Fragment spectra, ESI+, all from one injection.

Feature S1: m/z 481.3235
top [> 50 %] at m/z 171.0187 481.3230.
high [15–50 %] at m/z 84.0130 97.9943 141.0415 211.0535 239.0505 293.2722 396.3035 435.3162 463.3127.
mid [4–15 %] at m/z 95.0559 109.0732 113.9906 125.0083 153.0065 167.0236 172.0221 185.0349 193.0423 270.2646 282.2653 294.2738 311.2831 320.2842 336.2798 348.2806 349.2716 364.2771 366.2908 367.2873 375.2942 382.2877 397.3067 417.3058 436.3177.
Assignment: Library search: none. Formula: undetermined. Precursor loses H2O to 463.3127, CH2O2 to 435.3162. Observed at 326 s.

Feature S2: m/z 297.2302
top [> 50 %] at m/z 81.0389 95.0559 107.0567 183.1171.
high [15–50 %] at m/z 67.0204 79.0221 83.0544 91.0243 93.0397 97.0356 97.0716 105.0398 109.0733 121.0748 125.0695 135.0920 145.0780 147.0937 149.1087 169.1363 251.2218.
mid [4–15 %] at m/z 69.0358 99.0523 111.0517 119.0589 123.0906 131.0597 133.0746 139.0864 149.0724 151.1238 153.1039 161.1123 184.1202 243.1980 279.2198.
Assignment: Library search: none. Formula: undetermined. Precursor loses H2O to 279.2198. By mass alone: 151.1238 C9H15N2+, 135.0920 C8H11N2+, 131.0597 C8H7N2+. Observed at 322 s.

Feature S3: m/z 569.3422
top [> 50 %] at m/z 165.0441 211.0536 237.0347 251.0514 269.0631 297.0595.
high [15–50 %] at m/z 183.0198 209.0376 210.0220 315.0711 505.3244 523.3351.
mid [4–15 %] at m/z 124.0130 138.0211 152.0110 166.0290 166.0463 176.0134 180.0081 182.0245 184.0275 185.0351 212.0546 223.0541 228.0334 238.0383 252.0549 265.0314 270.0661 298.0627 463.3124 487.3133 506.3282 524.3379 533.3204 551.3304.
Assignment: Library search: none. Formula: undetermined. Precursor loses H2O to 551.3304, CH2O2 to 523.3351, CH2O2 + H2O to 505.3244. Observed at 321 s.

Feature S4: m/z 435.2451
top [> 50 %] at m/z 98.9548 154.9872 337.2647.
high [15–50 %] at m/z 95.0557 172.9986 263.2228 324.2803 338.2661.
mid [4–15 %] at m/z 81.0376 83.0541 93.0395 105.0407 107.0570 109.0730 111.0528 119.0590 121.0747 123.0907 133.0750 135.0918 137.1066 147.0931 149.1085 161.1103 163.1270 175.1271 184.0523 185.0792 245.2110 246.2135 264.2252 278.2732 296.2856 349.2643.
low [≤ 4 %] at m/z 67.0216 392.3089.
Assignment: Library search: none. Formula: undetermined. By mass alone: 137.1066 C8H13N2+, 135.0918 C8H11N2+. Observed at 306 s.

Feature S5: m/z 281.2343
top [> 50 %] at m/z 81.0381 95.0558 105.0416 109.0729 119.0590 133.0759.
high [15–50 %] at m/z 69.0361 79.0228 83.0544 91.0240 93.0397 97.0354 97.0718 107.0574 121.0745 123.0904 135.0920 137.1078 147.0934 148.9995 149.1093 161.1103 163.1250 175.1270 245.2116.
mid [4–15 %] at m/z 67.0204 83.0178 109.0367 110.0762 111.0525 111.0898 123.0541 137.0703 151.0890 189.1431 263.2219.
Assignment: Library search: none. Formula: undetermined. Precursor loses 2 H2O to 245.2116. By mass alone: 137.1078 C8H13N2+, 135.0920 C8H11N2+. Observed at 317 s.

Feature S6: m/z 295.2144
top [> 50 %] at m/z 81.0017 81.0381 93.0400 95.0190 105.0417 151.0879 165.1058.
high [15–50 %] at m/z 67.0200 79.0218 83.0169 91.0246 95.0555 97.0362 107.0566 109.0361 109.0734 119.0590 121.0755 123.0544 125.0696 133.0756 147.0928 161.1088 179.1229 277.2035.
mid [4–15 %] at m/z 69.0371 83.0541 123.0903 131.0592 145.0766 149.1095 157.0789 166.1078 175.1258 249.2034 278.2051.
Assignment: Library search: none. Formula: undetermined. Precursor loses H2O to 277.2035. By mass alone: 133.0756 C8H9N2+, 121.0755 C7H9N2+. Observed at 312 s.

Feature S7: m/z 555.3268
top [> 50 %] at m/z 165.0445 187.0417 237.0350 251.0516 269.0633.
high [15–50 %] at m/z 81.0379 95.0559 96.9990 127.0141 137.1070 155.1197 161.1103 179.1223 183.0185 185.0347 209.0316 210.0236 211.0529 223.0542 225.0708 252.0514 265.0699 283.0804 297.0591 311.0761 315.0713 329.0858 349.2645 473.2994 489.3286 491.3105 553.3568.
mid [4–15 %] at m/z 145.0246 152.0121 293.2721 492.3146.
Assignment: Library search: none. Formula: undetermined. Precursor loses CH2O2 + H2O to 491.3105. By mass alone: 137.1070 C8H13N2+. Observed at 320 s.

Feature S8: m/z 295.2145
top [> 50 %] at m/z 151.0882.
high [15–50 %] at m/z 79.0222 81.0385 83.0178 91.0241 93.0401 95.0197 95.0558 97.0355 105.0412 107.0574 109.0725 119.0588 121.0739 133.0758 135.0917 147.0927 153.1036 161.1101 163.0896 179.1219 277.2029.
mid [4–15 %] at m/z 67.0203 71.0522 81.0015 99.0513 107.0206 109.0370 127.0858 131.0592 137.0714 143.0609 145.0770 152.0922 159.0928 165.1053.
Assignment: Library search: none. Formula: undetermined. Precursor loses H2O to 277.2029. By mass alone: 137.0714 C7H9N2O+, 135.0917 C8H11N2+, 133.0758 C8H9N2+. Observed at 310 s.

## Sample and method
Source: Amanita gemmata
Acquired on: impact HD
Setting: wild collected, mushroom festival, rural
Extract: methanol
Material: mushroom fruiting body tissue
Project: Mount Pisgah Mushrooms 2019 Samples
MassIVE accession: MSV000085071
